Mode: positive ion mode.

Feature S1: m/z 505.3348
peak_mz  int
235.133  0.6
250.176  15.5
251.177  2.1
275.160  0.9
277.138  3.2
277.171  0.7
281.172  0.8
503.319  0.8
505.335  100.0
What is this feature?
Formula: undetermined. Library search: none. RT 299 s.

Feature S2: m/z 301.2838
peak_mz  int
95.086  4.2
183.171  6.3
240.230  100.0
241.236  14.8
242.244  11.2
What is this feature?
Candidate ion formulas, none certain: C17H37N2O2+ (score 0.15, explains 46%). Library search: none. RT 319 s.

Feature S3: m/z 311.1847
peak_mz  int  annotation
111.044  13.3  C6H7O2+
125.060  5.8  C7H9O2+
149.095  5.7  C10H13O+
153.053  21.0  C8H9O3+
181.120  4.8
191.106  19.7  C12H15O2+
209.116  100.0  C12H17O3+
210.119  18.6
211.115  4.5
237.111  21.9  C13H17O4+
What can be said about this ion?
Likely formula C17H26O5 ([M+H]+, ion C17H27O5+). (p = 0.89). RT 325 s.

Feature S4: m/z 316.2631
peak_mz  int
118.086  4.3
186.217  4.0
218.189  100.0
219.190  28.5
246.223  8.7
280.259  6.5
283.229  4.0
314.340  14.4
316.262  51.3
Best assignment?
Candidate ion formulas, none certain: C21H34NO+ (score 0.28, explains 39%). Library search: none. RT 328 s.

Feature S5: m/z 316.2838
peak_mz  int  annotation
74.061  8.7  C3H8NO+
81.071  7.8  C6H9+
88.077  35.5
102.054  7.9  C4H8NO2+
120.065  7.4  C4H10NO3+
133.100  5.5  C10H13+
270.279  81.1  C17H36NO+
271.280  20.2
298.276  8.5
316.283  100.0  C18H38NO3+ (precursor)
What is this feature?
Likely formula C18H37NO3 ([M+H]+, ion C18H38NO3+). (p = 0.86). RT 356 s.
Structure candidates for C18H37NO3 [M+H]+, most likely first: 2-[2-hydroxyethyl(tetradecyl)amino]acetic acid, CCCCCCCCCCCCCCN(CCO)CC(=O)O: 26%; CCCCCCCCCCCCCCNC(C(=O)O)C(C)O: 4%; not listed: 70%

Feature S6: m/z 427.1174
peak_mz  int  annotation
121.028  100.0  C7H5O2+
122.031  6.7
136.919  4.0
154.931  3.7
168.057  4.1
333.076  86.4  C20H13O5+
334.079  14.8
409.108  29.7  C26H17O5+
410.109  9.3
427.117  32.6  C26H19O6+ (precursor)
What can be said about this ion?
Tentative composition C26H19O6+. (p = 0.56). RT 359 s.

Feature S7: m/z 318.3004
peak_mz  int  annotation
88.075  10.7  C4H10NO+
109.100  5.5  C8H13+
270.277  100.0  C17H36NO+
271.279  22.0
318.298  48.5  C18H40NO3+ (precursor)
Which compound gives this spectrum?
Likely formula C18H39NO3 ([M+H]+, ion C18H40NO3+). (p = 0.75). RT 360 s.

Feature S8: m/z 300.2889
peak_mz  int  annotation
86.060  3.8
88.076  6.0  C4H10NO+
100.076  15.1  C5H10NO+
104.070  4.4  C4H10NO2+
105.071  3.0
148.121  2.5
165.978  3.8
282.278  100.0  C18H36NO+
283.282  22.1
300.289  42.7  C18H38NO2+ (precursor)
What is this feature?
A weak lead: SPB 18:1;O2, C18H37NO2, [M+H]+. (p = 0.57). RT 367 s.

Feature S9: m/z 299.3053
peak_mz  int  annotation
74.100  4.6
81.071  5.4
119.087  5.4
186.221  34.0  C12H28N+
187.227  4.8
214.253  4.7  C14H32N+
282.278  100.0  C18H36NO+
283.283  25.3
Which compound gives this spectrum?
Likely formula C18H38N2O ([M+H]+, ion C18H39N2O+). (p = 0.89). RT 385 s.
Structure candidates for C18H38N2O [M+H]+, most likely first: 6-amino-N-dodecylhexanamide, CCCCCCCCCCCCNC(=O)CCCCCN: 49%; not listed: 51%

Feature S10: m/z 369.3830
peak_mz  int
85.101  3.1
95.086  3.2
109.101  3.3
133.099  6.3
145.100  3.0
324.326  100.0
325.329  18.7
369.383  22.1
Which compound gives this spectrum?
Candidate ion formulas, none certain: C23H49N2O+ (score 0.70, explains 71%). The first would be C23H48N2O as [M+H]+. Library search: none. RT 452 s.

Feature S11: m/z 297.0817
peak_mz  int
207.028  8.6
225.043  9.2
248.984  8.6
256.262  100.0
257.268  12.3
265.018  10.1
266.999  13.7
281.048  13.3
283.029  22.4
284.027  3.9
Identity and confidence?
Likely metal adduct ion. (p = 0.76). RT 470 s.

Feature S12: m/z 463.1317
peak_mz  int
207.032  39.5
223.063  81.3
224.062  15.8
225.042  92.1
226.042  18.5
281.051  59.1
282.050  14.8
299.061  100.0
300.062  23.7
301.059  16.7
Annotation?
Formula: undetermined. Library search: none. RT 470 s.

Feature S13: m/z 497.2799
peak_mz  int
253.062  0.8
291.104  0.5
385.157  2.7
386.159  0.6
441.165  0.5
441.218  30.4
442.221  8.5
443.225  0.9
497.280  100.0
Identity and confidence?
Composition C28H43NaO4P+; not identified further. Another ion of the same compound would help confirm this. RT 481 s.

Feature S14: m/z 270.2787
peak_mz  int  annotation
88.075  2.6  C4H10NO+
102.092  8.4
116.108  6.9  C6H14NO+
130.123  1.6
158.152  1.7  C9H20NO+
186.223  1.8
252.266  1.8  C17H34N+
270.278  100.0  C17H36NO+ (precursor)
Annotation?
Likely formula C17H35NO ([M+H]+, ion C17H36NO+). (p = 0.97). RT 486 s.

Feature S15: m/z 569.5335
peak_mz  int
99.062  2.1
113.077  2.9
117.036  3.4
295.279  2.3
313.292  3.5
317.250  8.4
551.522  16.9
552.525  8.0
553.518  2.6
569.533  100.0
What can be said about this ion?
Losses from the precursor: H2O to 551.522. Candidate ion formulas, none certain: C36H73O2S+ (score 0.10, explains 64%). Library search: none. RT 505 s.

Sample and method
Mass spectrometer: maXis
Method: C18 UHPLC maXis positive
Run type: blank
Title: Caltech - Metabolomics Mouse Gut Samples
